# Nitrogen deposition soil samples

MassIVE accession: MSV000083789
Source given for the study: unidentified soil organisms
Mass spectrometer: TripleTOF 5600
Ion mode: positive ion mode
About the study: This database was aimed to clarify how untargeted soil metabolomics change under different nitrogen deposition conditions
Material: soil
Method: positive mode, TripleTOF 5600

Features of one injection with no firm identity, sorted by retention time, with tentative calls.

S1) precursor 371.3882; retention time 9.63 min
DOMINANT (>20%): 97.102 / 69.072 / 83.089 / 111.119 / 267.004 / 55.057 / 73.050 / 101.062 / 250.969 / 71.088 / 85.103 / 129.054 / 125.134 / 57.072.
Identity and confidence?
Ion formula C24H51O2+; adduct and structure open. This scan alone may not settle the call. Much of the strong signal is not assigned to this ion.

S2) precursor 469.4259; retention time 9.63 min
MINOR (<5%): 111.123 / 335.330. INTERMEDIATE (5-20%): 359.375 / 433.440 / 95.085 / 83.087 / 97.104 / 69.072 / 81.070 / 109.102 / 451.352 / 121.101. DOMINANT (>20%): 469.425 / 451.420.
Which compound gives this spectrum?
Best ion formula, uncertain: C29H57O4+.

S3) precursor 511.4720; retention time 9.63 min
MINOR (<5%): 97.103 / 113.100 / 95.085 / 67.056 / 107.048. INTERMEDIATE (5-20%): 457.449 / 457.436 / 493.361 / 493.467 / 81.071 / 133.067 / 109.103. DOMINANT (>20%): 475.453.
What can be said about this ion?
Best ion formula, uncertain: C32H63O4+. Another ion of the same compound would help confirm this.
Peak formulas, by exact mass: 475.453 C32H59O2+; 81.071 C6H9+

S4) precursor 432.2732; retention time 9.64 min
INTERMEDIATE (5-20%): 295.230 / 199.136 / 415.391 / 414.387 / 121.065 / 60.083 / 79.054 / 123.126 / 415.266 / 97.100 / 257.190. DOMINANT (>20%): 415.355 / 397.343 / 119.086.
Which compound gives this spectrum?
By mass alone: 119.086 C9H11+, 79.054 C6H7+. Formula: undetermined. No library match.

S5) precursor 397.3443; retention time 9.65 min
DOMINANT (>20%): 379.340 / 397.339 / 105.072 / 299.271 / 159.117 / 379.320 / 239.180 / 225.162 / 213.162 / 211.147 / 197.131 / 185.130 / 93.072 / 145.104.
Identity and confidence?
By mass alone: 159.117 C12H15+. Formula: undetermined. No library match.

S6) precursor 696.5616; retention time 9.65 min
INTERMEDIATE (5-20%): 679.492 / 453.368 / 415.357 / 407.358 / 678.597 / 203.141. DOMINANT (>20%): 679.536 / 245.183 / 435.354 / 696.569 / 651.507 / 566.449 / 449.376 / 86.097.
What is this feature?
Likely formula C38H70N4O6 ([M+NH4]+, ion C38H74N5O6+). This scan alone may not settle the call.
Peak formulas, by exact mass: 696.569 C38H74N5O6+ precursor; 679.536 C38H71N4O6+; 651.507 C36H67N4O6+; 566.449 C36H58N2O3+•; 449.376 C27H49N2O3+; 435.354 C21H47N4O5+; 407.358 C20H47N4O4+; 203.141 C9H19N2O3+; 86.097 C5H12N+

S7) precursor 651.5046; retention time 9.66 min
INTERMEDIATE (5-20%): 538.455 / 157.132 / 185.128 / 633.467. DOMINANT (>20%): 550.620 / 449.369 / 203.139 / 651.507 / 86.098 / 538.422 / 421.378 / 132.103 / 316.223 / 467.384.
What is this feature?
Best ion formula, uncertain: C36H67N4O6+. This scan alone may not settle the call.
Peak formulas, by exact mass: 651.507 C36H67N4O6+ precursor; 538.455 C31H60N3O4+; 538.422 C30H56N3O5+; 449.369 C22H49N4O5+; 316.223 C15H30N3O4+; 203.139 C9H19N2O3+; 185.128 C9H17N2O2+; 132.103 C6H14NO2+

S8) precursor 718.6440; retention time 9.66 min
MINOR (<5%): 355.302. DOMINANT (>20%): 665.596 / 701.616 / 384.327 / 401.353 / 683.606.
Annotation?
Likely formula C44H80N2O4 ([M+NH4]+, ion C44H84N3O4+).
Peak formulas, by exact mass: 701.616 C44H81N2O4+; 683.606 C44H79N2O3+; 665.596 C44H77N2O2+; 401.353 C26H45N2O+; 384.327 C26H42NO+; 355.302 C25H39O+
Chance of each structure for C44H80N2O4 [M+NH4]+: CCCCCCC(O)CCCCCCCCCCC(=O)NCc1cccc(CNC(=O)CCCCCCCCCCC(O)CCCCCC)c1: 0.30; CCCCCCC(O)CCCCCCCCCCC(=O)NCc1ccc(CNC(=O)CCCCCCCCCCC(O)CCCCCC)cc1: 0.08; not listed: 0.62

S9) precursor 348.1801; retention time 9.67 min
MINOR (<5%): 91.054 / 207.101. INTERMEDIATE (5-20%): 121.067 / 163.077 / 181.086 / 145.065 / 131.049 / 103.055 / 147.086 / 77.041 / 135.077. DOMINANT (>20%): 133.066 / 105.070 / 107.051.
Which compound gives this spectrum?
Likely formula C19H22O5 ([M+NH4]+, ion C19H26NO5+).
Peak formulas, by exact mass: 181.086 C10H13O3+; 145.065 C10H9O+; 133.066 C9H9O+; 131.049 C9H7O+; 105.070 C8H9+; 103.055 C8H7+; 91.054 C7H7+
Chance of each structure for C19H22O5 [M+NH4]+: OCC(O)COc1ccc(Cc2ccc(OCC3CO3)cc2)cc1: 0.18; OCC(O)COc1ccccc1Cc1ccccc1OCC1CO1: 0.06; OCC(O)COc1ccccc1Cc1ccc(OCC2CO2)cc1: 0.05; not listed: 0.71

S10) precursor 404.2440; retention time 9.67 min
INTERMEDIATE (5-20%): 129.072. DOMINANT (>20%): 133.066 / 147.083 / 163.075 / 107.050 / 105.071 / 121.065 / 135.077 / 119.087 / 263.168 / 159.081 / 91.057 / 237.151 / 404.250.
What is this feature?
Likely formula C23H33NO5 ([M+H]+, ion C23H34NO5+).
Peak formulas, by exact mass: 237.151 C17H19N+•; 163.075 C10H11O2+; 159.081 C11H11O+; 133.066 C9H9O+; 121.065 C8H9O+; 107.050 C7H7O+; 105.071 C8H9+

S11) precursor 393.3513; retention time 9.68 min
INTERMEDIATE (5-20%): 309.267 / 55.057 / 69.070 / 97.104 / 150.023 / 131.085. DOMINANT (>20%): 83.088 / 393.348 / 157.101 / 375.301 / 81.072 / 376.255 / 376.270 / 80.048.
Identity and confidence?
By mass alone: 157.101 C12H13+, 131.085 C10H11+, 69.070 C5H9+. Formula: undetermined. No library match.

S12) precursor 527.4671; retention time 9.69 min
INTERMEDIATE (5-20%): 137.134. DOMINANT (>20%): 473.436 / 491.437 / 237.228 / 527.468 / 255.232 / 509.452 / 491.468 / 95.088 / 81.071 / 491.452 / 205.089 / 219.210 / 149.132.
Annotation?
Ion formula C32H63O5+; adduct and structure open.

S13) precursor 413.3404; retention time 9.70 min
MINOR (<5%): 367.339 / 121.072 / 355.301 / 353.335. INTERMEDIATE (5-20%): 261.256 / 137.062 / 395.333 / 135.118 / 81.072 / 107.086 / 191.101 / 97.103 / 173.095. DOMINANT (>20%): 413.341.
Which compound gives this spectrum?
Best ion formula, uncertain: C28H45O2+.

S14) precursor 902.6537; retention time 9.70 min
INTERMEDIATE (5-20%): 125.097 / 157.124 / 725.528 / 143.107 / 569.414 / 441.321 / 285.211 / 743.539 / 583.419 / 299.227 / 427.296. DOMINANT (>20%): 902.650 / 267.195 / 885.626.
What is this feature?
Precursor loses NH3 to 885.626. Formula: undetermined. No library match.

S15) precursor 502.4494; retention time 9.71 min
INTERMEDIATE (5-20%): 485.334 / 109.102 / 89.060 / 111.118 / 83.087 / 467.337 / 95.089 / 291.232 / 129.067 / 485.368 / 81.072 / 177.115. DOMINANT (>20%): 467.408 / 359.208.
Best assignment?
Best ion formula, uncertain: C29H60NO5+.
Peak formulas, by exact mass: 467.408 C29H55O4+; 111.118 C8H15+; 109.102 C8H13+

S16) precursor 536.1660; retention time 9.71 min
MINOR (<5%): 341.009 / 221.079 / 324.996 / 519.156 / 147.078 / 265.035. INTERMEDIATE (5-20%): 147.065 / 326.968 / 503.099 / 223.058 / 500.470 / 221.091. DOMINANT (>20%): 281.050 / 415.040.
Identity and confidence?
Reads as siloxane background ion.

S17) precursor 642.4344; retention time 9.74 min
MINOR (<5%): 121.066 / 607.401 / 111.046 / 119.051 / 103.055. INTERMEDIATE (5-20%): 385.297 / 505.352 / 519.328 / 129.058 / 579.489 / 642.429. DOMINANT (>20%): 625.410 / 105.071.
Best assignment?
Best ion formula, uncertain: C38H60NO7+.
Peak formulas, by exact mass: 625.410 C38H57O7+; 607.401 C38H55O6+; 505.352 C30H49O6+; 385.297 C22H41O5+; 121.066 C8H9O+; 105.071 C8H9+
Chance of each structure for C38H56O7 [M+NH4]+: CCCCCCCCCCCCCCCC(=O)OCC(O)C1OC(c2ccc(C)cc2)OC2COC(c3ccc(C)cc3)OC21 (in silico): 0.10; not listed: 0.90

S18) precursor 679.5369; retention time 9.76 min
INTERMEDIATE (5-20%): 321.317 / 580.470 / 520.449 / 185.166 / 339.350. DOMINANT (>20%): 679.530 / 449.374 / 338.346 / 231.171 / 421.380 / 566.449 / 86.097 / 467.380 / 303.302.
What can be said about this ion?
By mass alone: 86.097 C5H12N+. Possible markers: 86.097 (leucine or isoleucine immonium). Formula: undetermined. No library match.

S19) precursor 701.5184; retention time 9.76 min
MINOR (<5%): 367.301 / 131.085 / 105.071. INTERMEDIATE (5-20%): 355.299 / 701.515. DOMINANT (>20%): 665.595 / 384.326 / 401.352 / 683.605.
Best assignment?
Ion formula C38H70N4NaO6+; adduct and structure open. Another ion of the same compound would help confirm this.

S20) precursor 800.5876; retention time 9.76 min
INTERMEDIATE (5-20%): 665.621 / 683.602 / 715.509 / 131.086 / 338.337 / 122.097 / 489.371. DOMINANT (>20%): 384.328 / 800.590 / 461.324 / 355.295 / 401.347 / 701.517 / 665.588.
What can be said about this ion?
By mass alone: 131.086 C10H11+, 122.097 C8H12N+. Formula: undetermined. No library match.

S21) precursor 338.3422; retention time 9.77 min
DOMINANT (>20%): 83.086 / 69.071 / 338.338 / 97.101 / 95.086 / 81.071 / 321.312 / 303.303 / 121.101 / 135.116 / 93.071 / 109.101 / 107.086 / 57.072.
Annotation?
Ranked ion formulas (unconfirmed): C22H44NO+, score 0.90. The first would be C22H43NO as [M+H]+. If C22H44NO+: fragments: 135.116 C10H15+, 121.101 C9H13+, 109.101 C8H13+, 107.086 C8H11+, 97.101 C7H13+, 95.086 C7H11+, 93.071 C7H9+, 83.086 C6H11+, 81.071 C6H9+, 69.071 C5H9+. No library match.

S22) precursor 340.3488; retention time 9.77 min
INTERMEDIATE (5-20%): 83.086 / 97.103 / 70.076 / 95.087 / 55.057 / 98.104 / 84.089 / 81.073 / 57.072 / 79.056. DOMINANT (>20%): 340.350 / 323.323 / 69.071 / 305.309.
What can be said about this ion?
Best ion formula, uncertain: C22H44NO+. What was isolated is the M+2 isotope of that ion.

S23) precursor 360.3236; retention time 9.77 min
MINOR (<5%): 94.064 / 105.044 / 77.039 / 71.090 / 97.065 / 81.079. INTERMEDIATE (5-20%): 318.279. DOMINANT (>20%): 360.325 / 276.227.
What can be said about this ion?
Ion formula C22H43NNaO+; adduct and structure open. Another ion of the same compound would help confirm this.

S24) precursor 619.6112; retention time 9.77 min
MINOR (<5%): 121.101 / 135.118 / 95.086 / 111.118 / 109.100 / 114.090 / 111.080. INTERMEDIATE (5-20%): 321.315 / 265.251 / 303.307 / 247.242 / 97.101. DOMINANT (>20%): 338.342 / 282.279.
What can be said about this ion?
Likely formula C40H78N2O2 ([M+H]+, ion C40H79N2O2+).
Peak formulas, by exact mass: 338.342 C22H44NO+; 321.315 C22H41O+; 303.307 C22H39+; 282.279 C18H36NO+; 247.242 C18H31+; 135.118 C10H15+; 121.101 C9H13+; 111.118 C8H15+; 97.101 C7H13+; 95.086 C7H11+

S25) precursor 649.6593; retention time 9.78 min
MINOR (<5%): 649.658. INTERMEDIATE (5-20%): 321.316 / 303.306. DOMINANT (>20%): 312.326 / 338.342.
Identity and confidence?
Best ion formula, uncertain: C42H85N2O2+.
Peak formulas, by exact mass: 649.658 C42H85N2O2+ precursor; 338.342 C22H44NO+; 321.316 C22H41O+; 312.326 C20H42NO+; 303.306 C22H39+

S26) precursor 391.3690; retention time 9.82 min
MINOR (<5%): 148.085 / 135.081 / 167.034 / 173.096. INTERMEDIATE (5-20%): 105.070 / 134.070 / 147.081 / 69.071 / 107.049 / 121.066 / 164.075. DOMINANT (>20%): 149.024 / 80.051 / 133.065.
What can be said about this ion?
By mass alone: 121.066 C8H9O+, 105.070 C8H9+, 69.071 C5H9+. Formula: undetermined. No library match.

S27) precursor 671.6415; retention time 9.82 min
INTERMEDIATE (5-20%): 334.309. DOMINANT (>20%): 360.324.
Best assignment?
Ranked ion formulas (unconfirmed): C44H83N2O2+, score 0.25. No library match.

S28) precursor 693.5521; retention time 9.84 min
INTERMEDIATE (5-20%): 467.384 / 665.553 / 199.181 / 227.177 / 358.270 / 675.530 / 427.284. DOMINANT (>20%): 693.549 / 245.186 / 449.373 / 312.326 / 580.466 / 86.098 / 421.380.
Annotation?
Best ion formula, uncertain: C39H73N4O6+.
Peak formulas, by exact mass: 693.549 C39H73N4O6+ precursor; 580.466 C33H62N3O5+; 427.284 C22H39N2O6+; 421.380 C26H49N2O2+; 358.270 C18H36N3O4+; 312.326 C20H42NO+; 245.186 C12H25N2O3+; 227.177 C12H23N2O2+; 199.181 C11H23N2O+; 86.098 C5H12N+

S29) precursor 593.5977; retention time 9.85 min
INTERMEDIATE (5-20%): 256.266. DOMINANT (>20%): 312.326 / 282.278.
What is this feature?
Ranked ion formulas (unconfirmed): C38H77N2O2+, score 0.63. The first would be C38H76N2O2 as [M+H]+. If C38H77N2O2+: fragment formulas: 312.326 C20H42NO+, 282.278 C18H36NO+. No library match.
